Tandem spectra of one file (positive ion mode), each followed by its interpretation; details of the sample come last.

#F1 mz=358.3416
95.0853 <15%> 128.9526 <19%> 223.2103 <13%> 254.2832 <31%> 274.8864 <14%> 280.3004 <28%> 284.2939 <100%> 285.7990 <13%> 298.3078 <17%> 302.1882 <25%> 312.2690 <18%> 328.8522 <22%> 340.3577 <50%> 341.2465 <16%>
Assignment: By mass alone: 95.0853 C7H11+. It comes off at 23.0 min.

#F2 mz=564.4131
424.2956 <6%> [C26H38N3O2+] 480.3572 <55%> [C30H46N3O2+] 508.3521 <23%> [C31H46N3O3+] 564.4149 <100%> [C35H54N3O3+ (precursor)]
Assignment: Tentative composition C35H54N3O3+. It comes off at 23.6 min.

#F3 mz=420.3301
171.1377 <83%> [C10H19O2+] 266.2837 <100%> [C18H36N+]
Assignment: Tentative composition C22H46NO6+. It comes off at 21.8 min.

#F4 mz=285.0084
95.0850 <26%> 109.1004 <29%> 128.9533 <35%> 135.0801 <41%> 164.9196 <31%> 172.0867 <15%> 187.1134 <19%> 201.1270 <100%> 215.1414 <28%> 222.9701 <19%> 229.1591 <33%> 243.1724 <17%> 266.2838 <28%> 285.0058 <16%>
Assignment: Not annotated. It comes off at 22.2 min.

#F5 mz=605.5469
95.0852 <30%> [C7H11+] 97.1009 <17%> [C7H13+] 104.1066 <11%> 109.1008 <24%> [C8H13+] 111.1164 <10%> [C8H15+] 121.1009 <12%> [C9H13+] 123.1168 <12%> [C9H15+] 135.1165 <16%> [C10H15+] 149.1325 <8%> [C11H17+] 265.2523 <16%> [C18H33O+] 487.2770 <6%> 488.2818 <30%> 547.3569 <16%> 605.5491 <100%> [C39H73O4+ (precursor)]
Assignment: Composition C39H73O4+; not identified further. Class: Glycerolipids. It comes off at 23.7 min.

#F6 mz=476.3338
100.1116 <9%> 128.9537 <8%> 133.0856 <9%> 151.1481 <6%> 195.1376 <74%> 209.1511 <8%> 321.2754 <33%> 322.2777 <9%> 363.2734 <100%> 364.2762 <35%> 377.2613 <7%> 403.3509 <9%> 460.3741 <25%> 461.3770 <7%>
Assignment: By mass alone: 151.1481 C11H19+, 133.0856 C6H13O3+, 100.1116 C6H14N+. It comes off at 22.5 min.

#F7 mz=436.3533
124.9997 <46%> [C2H6O4P+] 166.0623 <2%> [C5H13NO3P+] 184.0731 <47%> [C5H15NO4P+] 436.3536 <100%> [C23H51NO4P+ (precursor)]
Assignment: Likely formula C23H50NO4P ([M+H]+, ion C23H51NO4P+). It comes off at 24.6 min.
Chance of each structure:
- 2-[hydroxy(octadecoxy)phosphoryl]oxyethyl-trimethylazanium, CCCCCCCCCCCCCCCCCCOP(=O)([O-])OCC[N+](C)(C)C as [M+H]+ (48%)
- CCCCCCCCCCCCCCCCC(C)OP(=O)(O)OCC[N+](C)(C)C as [M+H]+ (5%)
- other (47%)

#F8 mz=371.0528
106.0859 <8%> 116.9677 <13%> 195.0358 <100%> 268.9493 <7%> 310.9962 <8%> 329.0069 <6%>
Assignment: Likely metal adduct ion. This scan alone may not settle the call. It comes off at 23.4 min.

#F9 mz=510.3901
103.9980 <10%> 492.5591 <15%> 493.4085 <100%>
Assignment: Composition C26H57NO6P+; not identified further. This scan alone may not settle the call. Much of the strong signal is not assigned to this ion. It comes off at 25.7 min.

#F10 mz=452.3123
155.0102 <5%> [C3H8O5P+] 280.2994 <100%> [C19H38N+] 298.3098 <51%> [C19H40NO+] 378.2761 <15%> [C19H41NO4P+] 434.3025 <35%> [C22H45NO5P+] 452.3127 <53%> [C22H47NO6P+ (precursor)]
Assignment: A weak lead: LPE O-17:1, C22H46NO6P, [M+H]+. It comes off at 23.3 min.

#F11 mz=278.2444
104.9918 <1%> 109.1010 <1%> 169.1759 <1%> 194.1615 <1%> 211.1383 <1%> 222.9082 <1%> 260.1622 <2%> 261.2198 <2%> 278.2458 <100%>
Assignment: Tentative composition C16H33NNaO+. It comes off at 23.9 min.

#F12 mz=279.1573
95.0849 <27%> [C7H11+] 109.1012 <31%> [C8H13+] 123.1169 <32%> [C9H15+] 135.0774 <13%> 135.1169 <19%> [C10H15+] 149.0233 <100%> [C8H5O3+] 180.0349 <16%> 195.1388 <21%> 222.8650 <14%> 238.8626 <13%> 247.7615 <13%> 261.1756 <14%> 261.2186 <31%> 269.0786 <16%>
Assignment: Likely formula C16H22O4 ([M+H]+, ion C16H23O4+). Class: Benzene and substituted derivatives. It comes off at 23.2 min.
Chance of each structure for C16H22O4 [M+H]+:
- Dibutyl phthalate, CCCCOC(=O)c1ccccc1C(=O)OCCCC (9%)
- Octyl hydrogen phthalate, CCCCCCCCOC(=O)c1ccccc1C(=O)O (4%)
- Diisobutyl phthalate, CC(C)COC(=O)c1ccccc1C(=O)OCC(C)C (3%)
- other (84%)

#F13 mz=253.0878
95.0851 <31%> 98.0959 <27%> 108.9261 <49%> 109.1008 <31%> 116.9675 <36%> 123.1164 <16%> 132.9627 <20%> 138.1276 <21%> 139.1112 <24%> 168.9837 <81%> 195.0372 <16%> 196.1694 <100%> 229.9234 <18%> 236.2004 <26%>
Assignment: By mass alone: 123.1164 C9H15+, 109.1008 C8H13+, 95.0851 C7H11+. It comes off at 23.2 min.

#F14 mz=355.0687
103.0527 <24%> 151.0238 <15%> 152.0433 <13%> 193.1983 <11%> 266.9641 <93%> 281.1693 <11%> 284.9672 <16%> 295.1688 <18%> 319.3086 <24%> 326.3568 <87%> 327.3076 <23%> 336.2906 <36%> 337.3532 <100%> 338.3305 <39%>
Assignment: Likely siloxane background ion. This scan alone may not settle the call. It comes off at 24.4 min.

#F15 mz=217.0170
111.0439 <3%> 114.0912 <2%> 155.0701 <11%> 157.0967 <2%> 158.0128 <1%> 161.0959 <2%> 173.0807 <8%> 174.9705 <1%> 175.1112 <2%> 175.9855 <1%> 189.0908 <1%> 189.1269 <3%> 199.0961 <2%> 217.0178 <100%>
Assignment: Mass differences fit C3H6 to 174.9705. By mass alone: 111.0439 C6H7O2+. It comes off at 22.0 min.

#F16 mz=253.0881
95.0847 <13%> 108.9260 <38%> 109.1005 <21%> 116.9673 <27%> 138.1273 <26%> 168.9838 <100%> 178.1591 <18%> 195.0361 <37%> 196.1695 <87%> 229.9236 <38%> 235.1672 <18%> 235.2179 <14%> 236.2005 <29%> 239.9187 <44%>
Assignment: By mass alone: 109.1005 C8H13+, 95.0847 C7H11+. It comes off at 25.3 min.

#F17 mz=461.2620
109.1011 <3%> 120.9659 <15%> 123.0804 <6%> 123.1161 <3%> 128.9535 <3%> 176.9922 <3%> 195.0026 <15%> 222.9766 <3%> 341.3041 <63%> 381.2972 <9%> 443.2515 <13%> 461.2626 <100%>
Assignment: Composition C21H43NaO7P+; not identified further. It comes off at 24.3 min.

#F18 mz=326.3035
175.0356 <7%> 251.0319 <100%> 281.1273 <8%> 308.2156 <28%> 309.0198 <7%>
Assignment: Composition C20H40NO2+; not identified further. Much of the strong signal is not assigned to this ion. It comes off at 24.0 min.

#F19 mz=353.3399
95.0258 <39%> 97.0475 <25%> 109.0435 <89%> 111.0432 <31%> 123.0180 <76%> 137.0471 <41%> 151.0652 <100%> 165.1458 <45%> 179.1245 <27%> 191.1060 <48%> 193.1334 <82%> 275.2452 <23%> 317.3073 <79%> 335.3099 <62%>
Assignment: Composition C23H45O2+; not identified further. This scan alone may not settle the call. Much of the strong signal is not assigned to this ion. It comes off at 23.7 min.

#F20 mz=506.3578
104.1067 <77%> [C5H14NO+] 124.9996 <18%> [C2H6O4P+] 166.0625 <6%> [C5H13NO3P+] 181.0258 <28%> [C5H10O5P+] 184.0730 <49%> [C5H15NO4P+] 240.0993 <34%> [C8H19NO5P+] 506.3590 <100%> [C26H53NO6P+ (precursor)]
Assignment: A weak lead: LPC O-18:2, C26H52NO6P, [M+H]+. It comes off at 21.5 min.

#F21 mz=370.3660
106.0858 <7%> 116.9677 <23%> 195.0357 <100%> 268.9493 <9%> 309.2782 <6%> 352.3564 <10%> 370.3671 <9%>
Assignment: Composition C23H48NO2+; not identified further. This scan alone may not settle the call. Much of the strong signal is not assigned to this ion. It comes off at 23.9 min.

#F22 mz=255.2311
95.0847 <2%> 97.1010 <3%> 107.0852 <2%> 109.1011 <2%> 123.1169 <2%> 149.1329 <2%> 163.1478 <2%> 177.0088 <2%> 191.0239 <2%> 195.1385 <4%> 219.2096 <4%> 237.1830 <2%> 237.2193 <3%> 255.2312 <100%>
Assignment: Composition C16H31O2+; not identified further. It comes off at 21.6 min.

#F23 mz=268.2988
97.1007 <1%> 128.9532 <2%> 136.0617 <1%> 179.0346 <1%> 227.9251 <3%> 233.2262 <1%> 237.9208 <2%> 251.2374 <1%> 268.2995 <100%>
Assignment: Tentative composition C18H38N+. It comes off at 22.2 min.

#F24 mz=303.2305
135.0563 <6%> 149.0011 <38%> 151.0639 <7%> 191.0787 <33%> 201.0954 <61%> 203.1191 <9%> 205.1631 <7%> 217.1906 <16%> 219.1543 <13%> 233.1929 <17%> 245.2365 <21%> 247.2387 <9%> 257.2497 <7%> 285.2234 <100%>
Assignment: Tentative composition C20H31O2+. Much of the strong signal is not assigned to this ion. It comes off at 23.5 min.

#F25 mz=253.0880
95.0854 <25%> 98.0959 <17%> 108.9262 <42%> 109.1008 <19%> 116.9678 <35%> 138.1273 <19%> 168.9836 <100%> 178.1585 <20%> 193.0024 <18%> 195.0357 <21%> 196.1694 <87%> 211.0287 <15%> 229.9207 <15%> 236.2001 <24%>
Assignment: By mass alone: 109.1008 C8H13+, 95.0854 C7H11+. It comes off at 24.2 min.

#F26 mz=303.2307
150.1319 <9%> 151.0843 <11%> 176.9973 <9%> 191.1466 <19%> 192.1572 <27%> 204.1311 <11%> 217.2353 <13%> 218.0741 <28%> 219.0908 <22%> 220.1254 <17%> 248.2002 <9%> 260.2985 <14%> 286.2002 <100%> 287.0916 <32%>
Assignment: Composition C20H31O2+; not identified further. This scan alone may not settle the call. Much of the strong signal is not assigned to this ion. It comes off at 24.5 min.

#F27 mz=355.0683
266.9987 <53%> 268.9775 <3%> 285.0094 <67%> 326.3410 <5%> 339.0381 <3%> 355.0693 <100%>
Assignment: Likely siloxane background ion. It comes off at 25.4 min.

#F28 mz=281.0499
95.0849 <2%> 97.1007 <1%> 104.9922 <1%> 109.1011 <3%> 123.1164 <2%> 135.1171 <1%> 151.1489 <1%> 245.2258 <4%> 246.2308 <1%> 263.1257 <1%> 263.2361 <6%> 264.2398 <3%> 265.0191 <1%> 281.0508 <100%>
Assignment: Unassigned. It comes off at 25.2 min.

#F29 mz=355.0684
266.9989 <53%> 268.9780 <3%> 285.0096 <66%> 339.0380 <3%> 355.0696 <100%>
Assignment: Likely siloxane background ion. It comes off at 21.7 min.

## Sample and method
Source: Homo sapiens
Acquired on: LTQ Orbitrap Velos
Study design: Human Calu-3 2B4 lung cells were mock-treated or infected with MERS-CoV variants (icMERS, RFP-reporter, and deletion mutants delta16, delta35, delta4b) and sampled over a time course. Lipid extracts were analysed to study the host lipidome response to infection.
Sample: time: 0 hours; treatment: MERS-CoV expressing RFP infection; method: lipidomics, positive mode; material: Calu-3 2B4 cells
Study: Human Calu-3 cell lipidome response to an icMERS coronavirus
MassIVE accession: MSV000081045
